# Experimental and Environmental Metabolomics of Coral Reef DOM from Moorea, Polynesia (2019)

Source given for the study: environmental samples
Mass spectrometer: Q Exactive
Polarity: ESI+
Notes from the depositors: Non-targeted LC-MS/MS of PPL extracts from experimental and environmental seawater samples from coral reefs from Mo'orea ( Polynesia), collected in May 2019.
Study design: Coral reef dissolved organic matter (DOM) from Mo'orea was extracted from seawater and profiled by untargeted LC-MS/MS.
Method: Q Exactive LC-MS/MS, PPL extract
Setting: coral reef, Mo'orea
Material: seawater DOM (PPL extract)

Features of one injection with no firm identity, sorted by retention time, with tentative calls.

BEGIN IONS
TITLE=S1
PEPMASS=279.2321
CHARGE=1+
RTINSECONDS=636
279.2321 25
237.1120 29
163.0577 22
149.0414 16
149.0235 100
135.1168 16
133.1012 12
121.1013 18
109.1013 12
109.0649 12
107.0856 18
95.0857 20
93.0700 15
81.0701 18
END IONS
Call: The ion is C18H31O2+. (p = 1.00)

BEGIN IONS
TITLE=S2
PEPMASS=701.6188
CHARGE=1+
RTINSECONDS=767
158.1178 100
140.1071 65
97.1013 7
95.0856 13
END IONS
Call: Best ion formula, uncertain: C44H81N2O4+. The call may need more than this one scan. (p = 0.63)

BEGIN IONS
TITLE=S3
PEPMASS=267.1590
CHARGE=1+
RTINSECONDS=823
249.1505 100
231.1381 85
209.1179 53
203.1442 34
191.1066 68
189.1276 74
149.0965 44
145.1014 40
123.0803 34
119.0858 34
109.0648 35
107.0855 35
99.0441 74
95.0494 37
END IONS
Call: The ion is C15H23O4+. (p = 1.00).
Ranked candidates: Dihydroartemisinin, CC1CCC2C(C)C(O)OC3OC4(C)CCC1C32OO4 as [M+H-H2O]+: 5%; CC1=COC2OC3(C)CCC4C(C)CCC1C24OO3 as [M+H]+: 5%; not listed: 90%
